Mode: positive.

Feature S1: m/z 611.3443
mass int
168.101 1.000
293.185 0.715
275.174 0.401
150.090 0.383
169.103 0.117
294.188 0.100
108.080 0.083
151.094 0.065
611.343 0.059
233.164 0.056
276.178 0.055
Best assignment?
C33H47N4O7+; most likely C33H46N4O7 as [M+H]+. No structure assigned. Elutes at 5.3 min.
Peak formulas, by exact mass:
  108.080 C7H10N+
  150.090 C9H12NO+
  168.101 C9H14NO2+
  233.164 C14H21N2O+
  275.174 C16H23N2O2+
  293.185 C16H25N2O3+
  611.343 C33H47N4O7+ (precursor)

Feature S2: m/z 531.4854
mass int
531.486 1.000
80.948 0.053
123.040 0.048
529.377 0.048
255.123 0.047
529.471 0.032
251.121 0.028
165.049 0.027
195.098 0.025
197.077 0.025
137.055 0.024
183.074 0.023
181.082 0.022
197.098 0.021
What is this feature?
Ion formula C32H64N2NaO2+; adduct and structure open. This ion alone may not settle the call. Elutes at 11.2 min.

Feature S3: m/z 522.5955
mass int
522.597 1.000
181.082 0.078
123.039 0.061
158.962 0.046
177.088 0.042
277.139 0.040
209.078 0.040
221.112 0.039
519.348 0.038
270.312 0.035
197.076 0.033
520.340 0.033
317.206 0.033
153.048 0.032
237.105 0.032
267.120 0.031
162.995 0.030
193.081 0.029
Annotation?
Best ion formula, uncertain: C36H76N+. Elutes at 12.5 min.

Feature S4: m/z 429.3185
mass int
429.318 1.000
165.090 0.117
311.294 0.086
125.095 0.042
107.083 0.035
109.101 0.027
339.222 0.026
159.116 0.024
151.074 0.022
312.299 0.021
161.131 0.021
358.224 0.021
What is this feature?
Low-mass fragments fit 161.131 C12H17+, 159.116 C12H15+, 109.101 C8H13+. Elutes at 7.8 min.

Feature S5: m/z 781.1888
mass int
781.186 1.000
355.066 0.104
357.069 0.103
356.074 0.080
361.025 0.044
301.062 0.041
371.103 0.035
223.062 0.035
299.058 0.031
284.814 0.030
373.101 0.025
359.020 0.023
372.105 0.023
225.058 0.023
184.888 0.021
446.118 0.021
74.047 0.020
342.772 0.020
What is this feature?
Reads as siloxane background ion. This scan alone may not settle the call. Elutes at 10.6 min.

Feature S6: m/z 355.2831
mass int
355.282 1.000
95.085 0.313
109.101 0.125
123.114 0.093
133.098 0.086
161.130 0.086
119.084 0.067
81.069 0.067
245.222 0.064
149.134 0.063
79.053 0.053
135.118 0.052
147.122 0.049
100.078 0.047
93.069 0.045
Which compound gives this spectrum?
C21H39O4+; most likely C21H38O4 as [M+H]+. No structure assigned. Elutes at 8.2 min.
Peak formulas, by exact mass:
  79.053 C6H7+
  81.069 C6H9+
  93.069 C7H9+
  95.085 C7H11+
  109.101 C8H13+
  119.084 C9H11+
  245.222 C18H29+
  355.282 C21H39O4+ (precursor)

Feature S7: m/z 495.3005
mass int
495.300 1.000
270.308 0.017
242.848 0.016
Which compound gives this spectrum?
Ion formula C29H45NaO3P+; adduct and structure open. This ion alone may not settle the call. Elutes at 9.8 min.

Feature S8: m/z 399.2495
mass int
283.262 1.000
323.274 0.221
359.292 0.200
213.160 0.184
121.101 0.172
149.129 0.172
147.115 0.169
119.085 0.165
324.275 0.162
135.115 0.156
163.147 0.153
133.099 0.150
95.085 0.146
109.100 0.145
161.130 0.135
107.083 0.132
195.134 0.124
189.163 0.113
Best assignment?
Best ion formula, uncertain: C18H40O7P+. This ion alone may not settle the call. Much of the strong signal is not assigned to this ion. Elutes at 7.4 min.

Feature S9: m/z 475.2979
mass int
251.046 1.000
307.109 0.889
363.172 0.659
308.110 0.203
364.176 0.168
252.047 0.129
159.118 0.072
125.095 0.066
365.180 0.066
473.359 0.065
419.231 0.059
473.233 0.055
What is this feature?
C28H44O4P+; most likely C28H43O4P as [M+H]+. No structure assigned. Class: Organic phosphoric acids and derivatives. Elutes at 8.5 min.
Peak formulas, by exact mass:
  125.095 C8H13O+
  307.109 C16H20O4P+
  363.172 C20H28O4P+
  419.231 C24H36O4P+ (C4H8 lost)
Possible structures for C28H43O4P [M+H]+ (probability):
  30% bis(2,4-ditert-butylphenyl) hydrogen phosphate, CC(C)(C)c1ccc(OP(=O)(O)Oc2ccc(C(C)(C)C)cc2C(C)(C)C)c(C(C)(C)C)c1
  7% bis(2,6-ditert-butylphenyl) hydrogen phosphate, CC(C)(C)c1cccc(C(C)(C)C)c1OP(=O)(O)Oc1c(C(C)(C)C)cccc1C(C)(C)C
  4% CC(C)(C)CC(C)(C)c1ccc(OP(=O)(O)Oc2ccc(C(C)(C)CC(C)(C)C)cc2)cc1
  3% bis(3,5-ditert-butylphenyl) hydrogen phosphate, CC(C)(C)c1cc(OP(=O)(O)Oc2cc(C(C)(C)C)cc(C(C)(C)C)c2)cc(C(C)(C)C)c1
  56% none of these

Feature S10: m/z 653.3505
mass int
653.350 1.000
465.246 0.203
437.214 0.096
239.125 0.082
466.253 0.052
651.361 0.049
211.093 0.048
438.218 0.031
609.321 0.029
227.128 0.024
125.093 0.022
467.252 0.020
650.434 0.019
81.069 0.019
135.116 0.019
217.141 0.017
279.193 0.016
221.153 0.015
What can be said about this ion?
C32H54NaO12+; most likely C32H54O12 as [M+Na]+. No structure assigned. This ion alone may not settle the call. Elutes at 7.2 min.
Peak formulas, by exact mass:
  81.069 C6H9+
  125.093 C6H14NaO+
  135.116 C10H15+
  211.093 C9H16NaO4+
  217.141 C11H21O4+
  221.153 C14H21O2+
  465.246 C25H37O8+
  653.350 C32H54NaO12+ (precursor)

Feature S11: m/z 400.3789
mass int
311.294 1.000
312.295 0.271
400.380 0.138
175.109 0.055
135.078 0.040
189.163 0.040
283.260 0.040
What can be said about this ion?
Best ion formula, uncertain: C24H50NO3+. Elutes at 8.3 min.
Peak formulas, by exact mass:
  135.078 C9H11O+
  189.163 C14H21+
  283.260 C18H35O2+
  311.294 C20H39O2+ (C4H11NO lost)
  400.380 C24H50NO3+ (precursor)
Possible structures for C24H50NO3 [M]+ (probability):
  45% 2-hydroxyethyl-dimethyl-(2-octadecanoyloxyethyl)azanium, CCCCCCCCCCCCCCCCCC(=O)OCC[N+](C)(C)CCO
  55% none of these

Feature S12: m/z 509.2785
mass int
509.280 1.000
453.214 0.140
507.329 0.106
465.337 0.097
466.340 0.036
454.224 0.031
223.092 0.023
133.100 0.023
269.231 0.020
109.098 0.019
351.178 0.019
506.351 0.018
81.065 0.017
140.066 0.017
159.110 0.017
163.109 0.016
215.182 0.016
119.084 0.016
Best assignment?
Mass differences fit C4H8 to 453.214. Low-mass fragments fit 133.100 C10H13+. Elutes at 8.2 min.

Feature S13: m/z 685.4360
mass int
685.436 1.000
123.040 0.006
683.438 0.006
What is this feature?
Ion formula C42H63NaO4P+; adduct and structure open. This ion alone may not settle the call. Elutes at 11.9 min.

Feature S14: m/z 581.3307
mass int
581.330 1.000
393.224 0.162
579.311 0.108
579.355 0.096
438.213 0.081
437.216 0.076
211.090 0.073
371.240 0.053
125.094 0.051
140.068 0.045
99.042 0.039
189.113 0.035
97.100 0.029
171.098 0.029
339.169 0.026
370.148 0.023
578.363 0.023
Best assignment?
Best ion formula, uncertain: C29H50NaO10+. This scan alone may not settle the call. Elutes at 7.6 min.

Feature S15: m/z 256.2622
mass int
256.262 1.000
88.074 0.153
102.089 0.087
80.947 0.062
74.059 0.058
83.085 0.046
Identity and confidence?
[M+H]+ of C16H33NO; a weak lead is Palmitamide, CCCCCCCCCCCCCCCC(N)=O or something close to it. Elutes at 8.3 min.
Peak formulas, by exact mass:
  74.059 C3H8NO+
  83.085 C6H11+
  88.074 C4H10NO+
  102.089 C5H12NO+
  256.262 C16H34NO+ (precursor)
Possible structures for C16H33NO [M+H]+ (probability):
  44% Palmitamide, CCCCCCCCCCCCCCCC(N)=O
  56% none of these

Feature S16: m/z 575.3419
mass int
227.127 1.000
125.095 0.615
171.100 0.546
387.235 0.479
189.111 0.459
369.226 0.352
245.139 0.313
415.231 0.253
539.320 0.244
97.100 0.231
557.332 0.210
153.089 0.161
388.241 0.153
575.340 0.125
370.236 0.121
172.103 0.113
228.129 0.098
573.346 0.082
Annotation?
Best ion formula, uncertain: C29H51O11+. Elutes at 6.3 min.
Peak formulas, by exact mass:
  97.100 C7H13+
  125.095 C8H13O+
  153.089 C9H13O2+
  171.100 C9H15O3+
  189.111 C9H17O4+
  227.127 C12H19O4+
  369.226 C20H33O6+
  387.235 C20H35O7+
  415.231 C21H35O8+
  539.320 C29H47O9+ (2 H2O lost)
  557.332 C29H49O10+ (H2O lost)
  575.340 C29H51O11+ (precursor)

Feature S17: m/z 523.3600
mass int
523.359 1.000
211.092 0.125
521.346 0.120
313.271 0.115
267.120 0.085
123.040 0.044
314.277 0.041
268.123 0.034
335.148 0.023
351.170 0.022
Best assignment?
Best ion formula, uncertain: C28H52NaO7+. Elutes at 9.1 min.
Peak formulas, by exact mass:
  123.040 C5H8NaO2+
  211.092 C9H16NaO4+
  313.271 C19H37O3+
  523.359 C28H52NaO7+ (precursor)

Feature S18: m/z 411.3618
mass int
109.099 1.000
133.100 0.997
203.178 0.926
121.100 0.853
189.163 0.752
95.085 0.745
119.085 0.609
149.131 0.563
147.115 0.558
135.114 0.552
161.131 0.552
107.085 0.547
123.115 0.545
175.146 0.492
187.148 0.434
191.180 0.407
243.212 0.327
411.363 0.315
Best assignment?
C29H47O+; most likely C29H46O as [M+H]+. No structure assigned. Elutes at 8.7 min.
Peak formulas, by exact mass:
  95.085 C7H11+
  107.085 C8H11+
  109.099 C8H13+
  119.085 C9H11+
  121.100 C9H13+
  123.115 C9H15+
  133.100 C10H13+
  147.115 C11H15+
  149.131 C11H17+
  161.131 C12H17+
  175.146 C13H19+
  187.148 C14H19+
  189.163 C14H21+
  203.178 C15H23+
  411.363 C29H47O+ (precursor)
Possible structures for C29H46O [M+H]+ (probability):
  29% CC1(C)CCC2CCC3(C)C(=CCC4C5(C)CCC(=O)C(C)(C)C5CCC43C)C2C1
  3% CC1CCC2(C)CCC3(C)C(=CCC4C5(C)CCC(=O)C(C)C5CCC43C)C2C1C
  68% none of these

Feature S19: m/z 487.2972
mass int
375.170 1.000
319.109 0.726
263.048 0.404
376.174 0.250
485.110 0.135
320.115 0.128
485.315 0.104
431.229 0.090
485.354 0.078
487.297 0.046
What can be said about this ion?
Tentatively CC(C)(C)c1cc2c(c(C(C)(C)C)c1)OP(=O)(O)Oc1c(cc(C(C)(C)C)cc1C(C)(C)C)C2 (C29H43O4P, [M+H]+). Elutes at 8.4 min.
Peak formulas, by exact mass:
  319.109 C17H20O4P+
  375.170 C21H28O4P+
  431.229 C25H36O4P+ (C4H8 lost)
  487.297 C29H44O4P+ (precursor)
Possible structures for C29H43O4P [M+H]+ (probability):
  58% CC(C)(C)c1cc2c(c(C(C)(C)C)c1)OP(=O)(O)Oc1c(cc(C(C)(C)C)cc1C(C)(C)C)C2
  42% none of these

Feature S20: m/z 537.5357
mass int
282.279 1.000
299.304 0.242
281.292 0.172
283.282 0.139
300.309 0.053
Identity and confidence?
[M+H]+ of C34H68N2O2; a weak lead is N-[2-(hexadecanoylamino)ethyl]hexadecanamide, CCCCCCCCCCCCCCCC(=O)NCCNC(=O)CCCCCCCCCCCCCCC or something close to it. Elutes at 12.0 min.
Peak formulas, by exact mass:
  281.292 C18H37N2+
  282.279 C18H36NO+
  299.304 C18H39N2O+
Possible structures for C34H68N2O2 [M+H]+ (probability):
  68% N-[2-(hexadecanoylamino)ethyl]hexadecanamide, CCCCCCCCCCCCCCCC(=O)NCCNC(=O)CCCCCCCCCCCCCCC
  32% none of these

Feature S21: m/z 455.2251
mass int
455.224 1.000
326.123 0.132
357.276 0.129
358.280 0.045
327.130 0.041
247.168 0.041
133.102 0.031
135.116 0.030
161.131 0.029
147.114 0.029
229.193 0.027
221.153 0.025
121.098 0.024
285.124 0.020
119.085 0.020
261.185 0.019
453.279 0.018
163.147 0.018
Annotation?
Ion formula C21H36NaO9+; adduct and structure open. This scan alone may not settle the call. Elutes at 5.4 min.

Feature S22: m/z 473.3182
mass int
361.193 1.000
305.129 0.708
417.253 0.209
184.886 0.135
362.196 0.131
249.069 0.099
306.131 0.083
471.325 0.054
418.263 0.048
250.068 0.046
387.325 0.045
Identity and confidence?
C29H46O3P+; most likely C29H45O3P as [M+H]+. No structure assigned. Elutes at 9.9 min.

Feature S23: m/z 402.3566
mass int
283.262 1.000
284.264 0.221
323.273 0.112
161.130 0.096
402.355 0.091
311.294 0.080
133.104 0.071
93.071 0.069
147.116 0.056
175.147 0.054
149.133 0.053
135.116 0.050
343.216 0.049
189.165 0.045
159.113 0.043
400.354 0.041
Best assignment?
[M]+ of C23H48NO4; a weak lead is 2-hexadecanoyloxyethyl-bis(2-hydroxyethyl)-methylazanium, CCCCCCCCCCCCCCCC(=O)OCC[N+](C)(CCO)CCO or something close to it. This scan alone may not settle the call. Elutes at 7.4 min.
Peak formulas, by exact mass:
  135.116 C10H15+
  147.116 C11H15+
  161.130 C12H17+
  175.147 C13H19+
  283.262 C18H35O2+
  311.294 C20H39O2+ (C3H9NO2 lost)
  402.355 C23H48NO4+ (precursor)
Possible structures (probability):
  64% 2-hexadecanoyloxyethyl-bis(2-hydroxyethyl)-methylazanium, CCCCCCCCCCCCCCCC(=O)OCC[N+](C)(CCO)CCO as [M]+
  3% 2-[2-[2-(methylamino)ethoxy]ethoxy]ethyl hexadecanoate, CCCCCCCCCCCCCCCC(=O)OCCOCCOCCNC as [M+H]+
  33% none of these

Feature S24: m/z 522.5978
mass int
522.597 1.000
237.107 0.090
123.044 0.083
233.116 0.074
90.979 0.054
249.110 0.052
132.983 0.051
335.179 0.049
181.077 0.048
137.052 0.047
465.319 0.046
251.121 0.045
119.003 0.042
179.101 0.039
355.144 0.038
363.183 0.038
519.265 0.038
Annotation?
Best ion formula, uncertain: C36H76N+. This scan alone may not settle the call. Elutes at 11.7 min.

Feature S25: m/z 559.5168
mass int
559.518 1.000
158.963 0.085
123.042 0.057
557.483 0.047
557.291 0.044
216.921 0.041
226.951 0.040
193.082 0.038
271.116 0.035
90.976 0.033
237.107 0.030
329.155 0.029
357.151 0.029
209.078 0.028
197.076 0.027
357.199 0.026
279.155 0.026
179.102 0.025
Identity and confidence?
Reads as inorganic or metal-containing ion. This scan alone may not settle the call. Elutes at 12.5 min.

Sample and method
Species: Homo sapiens
Acquired on: maXis
Preparation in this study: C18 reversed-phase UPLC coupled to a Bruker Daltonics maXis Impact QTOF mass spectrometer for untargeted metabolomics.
Study design: Untargeted metabolomics of human fecal and plasma samples, a subset of two larger datasets, matched between the two sample types.
Run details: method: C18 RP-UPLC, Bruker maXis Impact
Dataset: ONR Fecal match - ONR Plasma match
